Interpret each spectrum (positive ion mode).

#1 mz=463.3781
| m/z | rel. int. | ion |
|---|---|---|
| 85.0974 | 17 |  |
| 161.1297 | 16 |  |
| 184.0330 | 12 |  |
| 191.1462 | 11 |  |
| 201.1763 | 10 |  |
| 207.0966 | 10 |  |
| 213.1606 | 21 | C16H21+ |
| 269.2286 | 13 |  |
| 273.2302 | 10 |  |
| 275.2725 | 14 | C20H35+ (loss of C9H16O4) |
| 283.2422 | 12 |  |
| 287.2021 | 12 |  |
| 288.1138 | 9 |  |
| 304.3070 | 10 |  |
| 381.3534 | 53 | C28H45+ (loss of CH6O4) |
| 382.3528 | 27 |  |
| 383.3170 | 42 | C23H43O4+ (loss of C6H8) |
| 384.3325 | 13 |  |
| 391.3463 | 19 |  |
| 399.3598 | 37 | C28H47O+ (loss of CH2O2 + H2O) |
| 407.3712 | 9 |  |
| 409.3460 | 36 | C29H45O+ (loss of 3 H2O) |
| 423.3173 | 28 |  |
| 427.3561 | 100 | C29H47O2+ (loss of 2 H2O) |
| 428.3599 | 40 |  |
| 445.3729 | 40 |  |
| 461.3465 | 11 |  |
| 463.3817 | 17 |  |
ID: Best ion formula, uncertain: C29H51O4+. It comes off at 346 s.
Candidates for C29H50O4 [M+H]+, with the chance of each: CCC(CCC(C)C1CCC2=C3C(O)C(O)C4(O)CC(O)CCC4(C)C3CCC21C)C(C)C (0.10) | none of these (0.90)

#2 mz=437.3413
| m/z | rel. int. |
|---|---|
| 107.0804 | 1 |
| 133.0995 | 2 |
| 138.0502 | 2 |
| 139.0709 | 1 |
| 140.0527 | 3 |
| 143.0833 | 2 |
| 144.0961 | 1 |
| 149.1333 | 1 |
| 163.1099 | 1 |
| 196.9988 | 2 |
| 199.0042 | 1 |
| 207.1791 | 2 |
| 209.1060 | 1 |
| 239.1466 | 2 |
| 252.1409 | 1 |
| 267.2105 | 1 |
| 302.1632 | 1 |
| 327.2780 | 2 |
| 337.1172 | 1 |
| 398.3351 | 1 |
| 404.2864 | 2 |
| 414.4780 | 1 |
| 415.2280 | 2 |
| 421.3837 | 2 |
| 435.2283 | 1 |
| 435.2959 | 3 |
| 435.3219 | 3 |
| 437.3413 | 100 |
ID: Best ion formula, uncertain: C30H45O2+. This scan alone may not settle the call. It comes off at 344 s.

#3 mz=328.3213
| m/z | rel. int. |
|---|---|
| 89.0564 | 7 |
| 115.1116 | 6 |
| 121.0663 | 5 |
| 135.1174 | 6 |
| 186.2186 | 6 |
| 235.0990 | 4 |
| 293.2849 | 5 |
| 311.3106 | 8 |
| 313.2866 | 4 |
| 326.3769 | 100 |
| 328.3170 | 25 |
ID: Best ion formula, uncertain: C20H42NO2+. Much of the strong signal is not assigned to this ion. It comes off at 335 s.

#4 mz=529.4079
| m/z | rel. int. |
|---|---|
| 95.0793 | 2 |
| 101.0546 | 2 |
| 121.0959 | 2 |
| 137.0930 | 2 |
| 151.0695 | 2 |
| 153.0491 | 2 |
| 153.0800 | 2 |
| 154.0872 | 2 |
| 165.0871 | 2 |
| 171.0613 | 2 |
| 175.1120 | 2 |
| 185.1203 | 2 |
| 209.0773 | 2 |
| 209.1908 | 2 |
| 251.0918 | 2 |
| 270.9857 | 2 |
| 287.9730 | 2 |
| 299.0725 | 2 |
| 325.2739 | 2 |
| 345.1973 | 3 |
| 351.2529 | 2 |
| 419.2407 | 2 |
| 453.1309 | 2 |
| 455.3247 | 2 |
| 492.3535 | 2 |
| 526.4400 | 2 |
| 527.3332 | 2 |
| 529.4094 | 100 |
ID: Ion formula C28H58NaO7+; adduct and structure open. Another ion of the same compound would help confirm this. It comes off at 341 s.

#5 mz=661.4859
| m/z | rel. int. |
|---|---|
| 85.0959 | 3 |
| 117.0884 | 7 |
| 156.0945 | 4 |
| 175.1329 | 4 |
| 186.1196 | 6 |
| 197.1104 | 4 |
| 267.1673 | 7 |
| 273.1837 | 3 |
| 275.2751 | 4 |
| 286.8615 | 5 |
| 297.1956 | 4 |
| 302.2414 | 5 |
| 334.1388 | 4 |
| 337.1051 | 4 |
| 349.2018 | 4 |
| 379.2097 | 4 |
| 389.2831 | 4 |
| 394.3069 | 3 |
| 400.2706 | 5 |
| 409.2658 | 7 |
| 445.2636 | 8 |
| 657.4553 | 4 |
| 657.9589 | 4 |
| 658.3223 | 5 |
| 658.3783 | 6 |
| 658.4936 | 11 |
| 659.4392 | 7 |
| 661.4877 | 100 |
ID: Ion formula C34H70NaO10+; adduct and structure open. Another ion of the same compound would help confirm this. It comes off at 338 s.

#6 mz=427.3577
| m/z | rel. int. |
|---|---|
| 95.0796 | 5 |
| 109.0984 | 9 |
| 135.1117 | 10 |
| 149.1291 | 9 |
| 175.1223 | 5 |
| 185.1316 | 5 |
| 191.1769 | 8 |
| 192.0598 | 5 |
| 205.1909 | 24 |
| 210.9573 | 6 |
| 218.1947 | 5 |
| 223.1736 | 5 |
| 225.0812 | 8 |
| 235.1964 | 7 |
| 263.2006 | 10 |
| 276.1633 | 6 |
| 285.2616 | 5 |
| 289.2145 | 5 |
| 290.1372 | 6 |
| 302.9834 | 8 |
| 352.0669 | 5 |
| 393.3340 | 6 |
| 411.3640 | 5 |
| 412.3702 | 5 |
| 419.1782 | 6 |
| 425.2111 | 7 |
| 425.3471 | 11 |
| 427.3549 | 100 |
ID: Best ion formula, uncertain: C29H47O2+. It comes off at 342 s.

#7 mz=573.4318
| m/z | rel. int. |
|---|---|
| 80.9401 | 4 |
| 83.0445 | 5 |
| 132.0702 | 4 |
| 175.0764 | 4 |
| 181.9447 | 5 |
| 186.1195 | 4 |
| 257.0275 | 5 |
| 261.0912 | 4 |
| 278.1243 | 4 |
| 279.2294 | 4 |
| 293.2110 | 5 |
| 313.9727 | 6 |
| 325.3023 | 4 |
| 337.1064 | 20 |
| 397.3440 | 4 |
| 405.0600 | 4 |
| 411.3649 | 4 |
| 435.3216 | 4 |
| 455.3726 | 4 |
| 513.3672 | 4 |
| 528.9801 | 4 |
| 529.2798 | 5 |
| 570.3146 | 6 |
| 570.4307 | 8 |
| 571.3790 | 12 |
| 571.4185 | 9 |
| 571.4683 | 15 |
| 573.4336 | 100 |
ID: Ion formula C30H62NaO8+; adduct and structure open. Another ion of the same compound would help confirm this. It comes off at 341 s.

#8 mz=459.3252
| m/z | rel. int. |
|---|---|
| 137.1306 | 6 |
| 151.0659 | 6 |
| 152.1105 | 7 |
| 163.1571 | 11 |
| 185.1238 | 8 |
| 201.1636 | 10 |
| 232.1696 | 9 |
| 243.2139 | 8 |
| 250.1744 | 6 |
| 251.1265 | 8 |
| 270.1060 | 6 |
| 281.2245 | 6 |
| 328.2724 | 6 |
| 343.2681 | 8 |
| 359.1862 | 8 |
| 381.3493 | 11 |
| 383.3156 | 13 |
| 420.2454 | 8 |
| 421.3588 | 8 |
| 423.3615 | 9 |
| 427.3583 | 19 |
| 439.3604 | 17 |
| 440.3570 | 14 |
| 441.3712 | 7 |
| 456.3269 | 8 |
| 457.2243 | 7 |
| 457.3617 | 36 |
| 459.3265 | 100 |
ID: Best ion formula, uncertain: C30H44NaO2+. Another ion of the same compound would help confirm this. It comes off at 345 s.

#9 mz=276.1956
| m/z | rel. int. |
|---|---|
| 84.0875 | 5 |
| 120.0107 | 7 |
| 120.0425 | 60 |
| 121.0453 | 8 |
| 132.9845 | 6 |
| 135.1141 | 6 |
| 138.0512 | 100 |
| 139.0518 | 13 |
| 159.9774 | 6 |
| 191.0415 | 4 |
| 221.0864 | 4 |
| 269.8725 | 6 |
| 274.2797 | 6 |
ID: Ion formula C17H26NO2+; adduct and structure open. Much of the strong signal is not assigned to this ion. It comes off at 343 s.

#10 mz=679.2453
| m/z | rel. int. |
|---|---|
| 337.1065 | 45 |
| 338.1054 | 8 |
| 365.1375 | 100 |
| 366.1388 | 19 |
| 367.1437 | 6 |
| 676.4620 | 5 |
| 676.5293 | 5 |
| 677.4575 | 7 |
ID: Candidate ion formulas, none certain: C29H43O18+ (score 0.42, explains 66%). It comes off at 335 s.

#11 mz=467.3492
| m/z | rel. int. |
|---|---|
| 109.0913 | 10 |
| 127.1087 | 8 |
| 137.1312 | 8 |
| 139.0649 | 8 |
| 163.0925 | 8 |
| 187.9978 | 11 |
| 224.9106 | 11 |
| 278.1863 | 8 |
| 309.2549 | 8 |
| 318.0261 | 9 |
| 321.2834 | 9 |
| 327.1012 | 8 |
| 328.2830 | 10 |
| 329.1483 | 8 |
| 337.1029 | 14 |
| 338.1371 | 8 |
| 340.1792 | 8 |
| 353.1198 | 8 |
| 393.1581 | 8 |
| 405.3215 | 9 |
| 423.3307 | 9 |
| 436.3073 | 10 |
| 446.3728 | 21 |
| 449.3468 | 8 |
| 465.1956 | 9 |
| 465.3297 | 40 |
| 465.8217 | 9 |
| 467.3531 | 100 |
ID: Best ion formula, uncertain: C31H47O3+. This scan alone may not settle the call. It comes off at 337 s.

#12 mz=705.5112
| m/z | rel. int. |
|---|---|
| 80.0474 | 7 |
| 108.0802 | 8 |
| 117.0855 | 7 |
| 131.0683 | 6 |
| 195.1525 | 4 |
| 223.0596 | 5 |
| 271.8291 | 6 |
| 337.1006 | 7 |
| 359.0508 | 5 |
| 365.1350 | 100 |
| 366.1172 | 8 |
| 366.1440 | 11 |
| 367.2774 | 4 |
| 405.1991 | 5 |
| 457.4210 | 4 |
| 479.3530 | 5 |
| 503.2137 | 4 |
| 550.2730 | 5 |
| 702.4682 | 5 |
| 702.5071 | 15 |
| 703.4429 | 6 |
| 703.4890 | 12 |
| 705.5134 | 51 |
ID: Best ion formula, uncertain: C36H74NaO11+. Another ion of the same compound would help confirm this. It comes off at 338 s.

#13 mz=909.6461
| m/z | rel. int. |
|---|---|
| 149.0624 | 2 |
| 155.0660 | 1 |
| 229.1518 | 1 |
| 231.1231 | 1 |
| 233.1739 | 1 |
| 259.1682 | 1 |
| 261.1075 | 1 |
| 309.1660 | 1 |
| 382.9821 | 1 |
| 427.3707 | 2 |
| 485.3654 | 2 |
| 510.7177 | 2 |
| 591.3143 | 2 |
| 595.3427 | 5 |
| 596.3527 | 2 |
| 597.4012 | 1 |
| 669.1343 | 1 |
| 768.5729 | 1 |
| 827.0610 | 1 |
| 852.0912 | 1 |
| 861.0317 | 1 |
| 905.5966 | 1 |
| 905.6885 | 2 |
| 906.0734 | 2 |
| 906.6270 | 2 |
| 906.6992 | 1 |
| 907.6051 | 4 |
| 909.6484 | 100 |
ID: Best ion formula, uncertain: C46H94NaO15+. Another ion of the same compound would help confirm this. It comes off at 336 s.

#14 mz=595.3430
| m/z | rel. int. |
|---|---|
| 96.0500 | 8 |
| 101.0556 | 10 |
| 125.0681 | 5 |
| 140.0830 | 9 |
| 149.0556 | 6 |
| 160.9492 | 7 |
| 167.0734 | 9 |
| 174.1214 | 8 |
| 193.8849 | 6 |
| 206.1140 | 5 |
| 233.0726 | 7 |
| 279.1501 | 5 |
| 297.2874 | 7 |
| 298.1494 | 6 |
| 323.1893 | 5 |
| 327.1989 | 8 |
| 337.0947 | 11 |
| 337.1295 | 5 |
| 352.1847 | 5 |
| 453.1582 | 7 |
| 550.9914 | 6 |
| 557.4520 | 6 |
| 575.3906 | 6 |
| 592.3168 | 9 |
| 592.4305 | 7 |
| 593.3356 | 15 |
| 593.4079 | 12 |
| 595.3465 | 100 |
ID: Best ion formula, uncertain: C30H52NaO10+. Another ion of the same compound would help confirm this. It comes off at 337 s.

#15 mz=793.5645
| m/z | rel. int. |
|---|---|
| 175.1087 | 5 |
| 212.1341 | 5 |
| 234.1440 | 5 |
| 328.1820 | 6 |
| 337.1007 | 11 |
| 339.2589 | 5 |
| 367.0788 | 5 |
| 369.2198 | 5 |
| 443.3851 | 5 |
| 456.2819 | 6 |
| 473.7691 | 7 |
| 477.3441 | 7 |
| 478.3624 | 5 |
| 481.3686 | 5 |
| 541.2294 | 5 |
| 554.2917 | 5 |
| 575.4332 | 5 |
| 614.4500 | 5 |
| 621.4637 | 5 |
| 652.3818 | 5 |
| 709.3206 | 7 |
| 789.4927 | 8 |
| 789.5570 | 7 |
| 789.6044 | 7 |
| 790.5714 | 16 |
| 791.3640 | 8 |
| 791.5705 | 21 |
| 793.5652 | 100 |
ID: Ion formula C40H82NaO13+; adduct and structure open. Another ion of the same compound would help confirm this. It comes off at 336 s.

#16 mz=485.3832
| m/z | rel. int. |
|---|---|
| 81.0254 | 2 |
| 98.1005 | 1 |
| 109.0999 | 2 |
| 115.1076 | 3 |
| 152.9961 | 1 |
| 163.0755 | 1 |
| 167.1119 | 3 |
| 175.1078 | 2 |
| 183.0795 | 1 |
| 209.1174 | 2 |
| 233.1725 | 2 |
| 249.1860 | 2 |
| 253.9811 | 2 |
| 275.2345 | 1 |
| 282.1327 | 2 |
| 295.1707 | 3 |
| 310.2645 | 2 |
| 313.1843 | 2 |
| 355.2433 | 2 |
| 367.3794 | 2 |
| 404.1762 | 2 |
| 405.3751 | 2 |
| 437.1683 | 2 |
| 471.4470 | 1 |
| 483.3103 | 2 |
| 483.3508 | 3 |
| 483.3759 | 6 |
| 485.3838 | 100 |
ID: Best ion formula, uncertain: C26H54NaO6+. Another ion of the same compound would help confirm this. It comes off at 342 s.

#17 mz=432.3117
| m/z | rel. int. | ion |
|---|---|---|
| 120.0412 | 7 |  |
| 138.0518 | 32 |  |
| 139.1089 | 23 |  |
| 232.1310 | 27 | C14H18NO2+ |
| 233.1353 | 6 |  |
| 250.1434 | 100 | C14H20NO3+ (loss of C12H22O) |
| 251.1457 | 12 |  |
| 276.1558 | 6 | C16H22NO3+ (loss of C10H20O) |
| 276.1949 | 8 | C17H26NO2+ (loss of C9H16O2) |
| 294.1700 | 27 | C16H24NO4+ (loss of C10H18) |
| 388.2904 | 9 |  |
| 413.3694 | 5 |  |
| 432.3111 | 12 | C26H42NO4+ precursor |
ID: Best ion formula, uncertain: C26H42NO4+. This scan alone may not settle the call. It comes off at 339 s.

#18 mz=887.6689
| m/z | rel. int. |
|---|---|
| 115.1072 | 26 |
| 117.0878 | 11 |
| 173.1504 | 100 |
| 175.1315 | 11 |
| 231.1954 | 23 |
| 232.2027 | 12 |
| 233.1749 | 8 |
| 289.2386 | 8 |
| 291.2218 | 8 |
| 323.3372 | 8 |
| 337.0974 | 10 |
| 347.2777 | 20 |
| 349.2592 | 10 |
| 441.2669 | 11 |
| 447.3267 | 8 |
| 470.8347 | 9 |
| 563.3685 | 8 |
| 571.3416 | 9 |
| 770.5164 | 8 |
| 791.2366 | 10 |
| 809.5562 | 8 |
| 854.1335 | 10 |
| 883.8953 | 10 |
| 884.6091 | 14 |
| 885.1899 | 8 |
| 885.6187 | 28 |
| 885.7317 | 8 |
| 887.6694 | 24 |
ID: Best ion formula, uncertain: C46H95O15+. This scan alone may not settle the call. Much of the strong signal is not assigned to this ion. It comes off at 336 s.

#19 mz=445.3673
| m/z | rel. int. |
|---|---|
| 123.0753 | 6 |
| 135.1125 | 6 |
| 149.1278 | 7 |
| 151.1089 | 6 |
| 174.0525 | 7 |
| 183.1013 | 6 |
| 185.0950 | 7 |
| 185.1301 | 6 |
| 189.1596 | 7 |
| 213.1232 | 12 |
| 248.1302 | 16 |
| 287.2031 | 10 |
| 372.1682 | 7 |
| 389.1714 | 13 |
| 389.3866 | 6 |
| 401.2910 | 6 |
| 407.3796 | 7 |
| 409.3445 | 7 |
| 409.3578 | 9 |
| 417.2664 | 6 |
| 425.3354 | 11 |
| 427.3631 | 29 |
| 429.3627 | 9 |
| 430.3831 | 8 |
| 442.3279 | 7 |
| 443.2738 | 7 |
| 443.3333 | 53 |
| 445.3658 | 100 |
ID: Ion formula C29H49O3+; adduct and structure open. This scan alone may not settle the call. It comes off at 343 s.

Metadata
Organism: Homo sapiens
Instrument: maXis
Clinical group: healthy
Material: skin
Study: DrugMetabolism
